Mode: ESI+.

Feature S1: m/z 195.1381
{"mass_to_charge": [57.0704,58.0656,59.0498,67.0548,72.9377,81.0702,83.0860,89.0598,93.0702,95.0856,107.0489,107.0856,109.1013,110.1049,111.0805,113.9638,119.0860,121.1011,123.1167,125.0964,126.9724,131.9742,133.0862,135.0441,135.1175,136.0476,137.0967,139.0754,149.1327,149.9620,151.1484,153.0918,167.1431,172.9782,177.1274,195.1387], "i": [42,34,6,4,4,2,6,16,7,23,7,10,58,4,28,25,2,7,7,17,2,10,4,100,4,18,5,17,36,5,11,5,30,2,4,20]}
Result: The ion is C12H19O2+. tR 202 s.
Peak formulas, by exact mass: 195.1387 C12H19O2+ (precursor) | 167.1431 C11H19O+ loss of CO | 153.0918 C9H13O2+ loss of C3H6 | 151.1484 C11H19+ loss of CO2 | 149.1327 C11H17+ loss of CH2O2 | 139.0754 C8H11O2+ loss of C4H8 | 137.0967 C9H13O+ loss of C3H6O | 125.0964 C8H13O+ loss of C4H6O | 123.1167 C9H15+ loss of C3H4O2 | 121.1011 C9H13+ loss of C3H6O2 | 111.0805 C7H11O+ loss of C5H8O | 109.1013 C8H13+ loss of C4H6O2 | 107.0856 C8H11+ loss of C4H8O2 | 107.0489 C7H7O+ loss of C5H12O | 95.0856 C7H11+ | 93.0702 C7H9+ | 83.0860 C6H11+ | 67.0548 C5H7+ | 59.0498 C3H7O+ | 57.0704 C4H9+

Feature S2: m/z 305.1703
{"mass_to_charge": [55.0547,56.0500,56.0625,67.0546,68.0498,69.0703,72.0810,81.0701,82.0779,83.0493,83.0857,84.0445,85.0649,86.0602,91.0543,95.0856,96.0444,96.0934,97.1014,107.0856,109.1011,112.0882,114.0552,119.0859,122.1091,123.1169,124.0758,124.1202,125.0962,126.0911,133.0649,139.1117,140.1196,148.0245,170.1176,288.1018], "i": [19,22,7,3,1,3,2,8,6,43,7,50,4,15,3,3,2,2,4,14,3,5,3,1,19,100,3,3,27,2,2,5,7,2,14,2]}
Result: Small ions: 123.1169 C9H15+, 107.0856 C8H11+, 86.0602 C4H8NO+, 84.0445 C4H6NO+, 83.0857 C6H11+, 81.0701 C6H9+, 56.0500 C3H6N+, 55.0547 C4H7+. Possible markers: 84.0445 (glutamate or glutamine fragment). Formula candidates: C13H25N2O6+, score 0.42. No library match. tR 200 s.

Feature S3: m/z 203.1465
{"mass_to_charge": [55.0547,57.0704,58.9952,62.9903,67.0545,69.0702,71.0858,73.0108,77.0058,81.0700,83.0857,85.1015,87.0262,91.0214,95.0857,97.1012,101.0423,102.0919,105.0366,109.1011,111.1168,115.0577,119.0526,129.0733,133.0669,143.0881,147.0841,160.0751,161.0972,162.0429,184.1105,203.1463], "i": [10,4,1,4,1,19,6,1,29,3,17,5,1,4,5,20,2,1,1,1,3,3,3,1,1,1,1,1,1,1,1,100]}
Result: C11H23OS+; most likely C11H22OS as [M+H]+. No structure assigned. tR 202 s.
Peak formulas, by exact mass: 203.1463 C11H23OS+ (precursor) | 119.0526 C5H11OS+ loss of C6H12 | 115.0577 C6H11S+ loss of C5H12O | 111.1168 C8H15+ loss of C3H8OS | 109.1011 C8H13+ loss of C3H10OS | 101.0423 C5H9S+ | 97.1012 C7H13+ | 95.0857 C7H11+ | 91.0214 C3H7OS+ | 87.0262 C4H7S+ | 85.1015 C6H13+ | 83.0857 C6H11+ | 81.0700 C6H9+ | 77.0058 C2H5OS+ | 71.0858 C5H11+ | 69.0702 C5H9+ | 67.0545 C5H7+ | 62.9903 CH3OS+ | 57.0704 C4H9+ | 55.0547 C4H7+

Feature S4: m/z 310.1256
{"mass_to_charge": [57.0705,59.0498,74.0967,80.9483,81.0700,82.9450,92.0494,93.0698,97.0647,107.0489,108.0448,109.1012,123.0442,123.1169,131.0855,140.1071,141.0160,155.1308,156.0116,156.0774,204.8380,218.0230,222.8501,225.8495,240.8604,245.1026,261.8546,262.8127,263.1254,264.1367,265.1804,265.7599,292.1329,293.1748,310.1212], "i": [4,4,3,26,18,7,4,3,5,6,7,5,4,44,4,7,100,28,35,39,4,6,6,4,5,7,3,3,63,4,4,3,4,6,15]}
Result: Small ions: 123.1169 C9H15+, 109.1012 C8H13+, 108.0448 C6H6NO+, 81.0700 C6H9+. No confident formula. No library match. tR 202 s.

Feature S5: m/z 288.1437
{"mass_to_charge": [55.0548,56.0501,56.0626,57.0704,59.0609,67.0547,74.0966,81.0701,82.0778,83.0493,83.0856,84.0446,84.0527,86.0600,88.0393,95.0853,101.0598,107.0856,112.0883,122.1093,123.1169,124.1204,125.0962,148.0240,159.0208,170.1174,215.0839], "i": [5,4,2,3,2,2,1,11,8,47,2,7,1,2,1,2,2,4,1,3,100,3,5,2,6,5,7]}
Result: Ion formula probably C13H22NO6+. This spectrum alone may not be enough to confirm it. tR 201 s.
Peak formulas, by exact mass: 170.1174 C9H16NO2+ | 125.0962 C8H13O+ | 123.1169 C9H15+ | 83.0493 C5H7O+ | 81.0701 C6H9+ | 55.0548 C4H7+

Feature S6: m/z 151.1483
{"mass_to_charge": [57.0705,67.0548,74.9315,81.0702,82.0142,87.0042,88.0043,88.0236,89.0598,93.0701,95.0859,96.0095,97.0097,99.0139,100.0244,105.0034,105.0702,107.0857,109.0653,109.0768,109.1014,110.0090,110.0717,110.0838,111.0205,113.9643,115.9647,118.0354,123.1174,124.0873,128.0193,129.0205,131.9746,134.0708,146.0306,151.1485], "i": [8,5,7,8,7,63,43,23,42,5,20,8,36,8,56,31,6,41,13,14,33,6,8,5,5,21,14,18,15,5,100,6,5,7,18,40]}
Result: The ion is C11H19+. A better scan would help confirm this. Some main peaks are unassigned, so the spectrum may be mixed. tR 203 s.

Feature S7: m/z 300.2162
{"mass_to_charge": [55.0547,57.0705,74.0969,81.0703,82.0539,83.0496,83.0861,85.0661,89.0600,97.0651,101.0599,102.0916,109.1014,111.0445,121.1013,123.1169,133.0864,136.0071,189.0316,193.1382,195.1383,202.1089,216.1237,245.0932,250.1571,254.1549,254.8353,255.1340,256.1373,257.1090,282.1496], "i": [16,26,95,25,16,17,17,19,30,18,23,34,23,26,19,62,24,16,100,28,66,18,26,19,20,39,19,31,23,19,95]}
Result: The ion is C16H30NO4+. A better scan would help confirm this. tR 201 s.
Peak formulas, by exact mass: 250.1571 C15H22O3+• | 216.1237 C10H18NO4+ loss of C6H12 | 202.1089 C9H16NO4+ loss of C7H14 | 195.1383 C12H19O2+ | 123.1169 C9H15+ | 121.1013 C9H13+ | 111.0445 C6H7O2+ | 109.1014 C8H13+ | 101.0599 C5H9O2+ | 97.0651 C6H9O+ | 83.0861 C6H11+ | 83.0496 C5H7O+ | 81.0703 C6H9+ | 57.0705 C4H9+ | 55.0547 C4H7+

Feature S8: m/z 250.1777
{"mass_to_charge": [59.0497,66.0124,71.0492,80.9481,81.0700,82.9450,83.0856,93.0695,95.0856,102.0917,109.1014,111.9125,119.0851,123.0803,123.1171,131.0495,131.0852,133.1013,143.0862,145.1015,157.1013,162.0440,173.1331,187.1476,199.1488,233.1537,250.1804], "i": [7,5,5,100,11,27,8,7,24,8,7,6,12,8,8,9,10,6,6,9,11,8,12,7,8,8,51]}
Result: The ion is C13H25NNaO2+. This ion alone may not settle the call. tR 203 s.

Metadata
Source given for the study: environmental samples
Acquired on: Q Exactive
Preparation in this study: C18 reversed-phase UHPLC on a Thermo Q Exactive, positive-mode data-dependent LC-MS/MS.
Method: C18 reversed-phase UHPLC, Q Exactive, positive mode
Title: EMP 500 Metabolomics
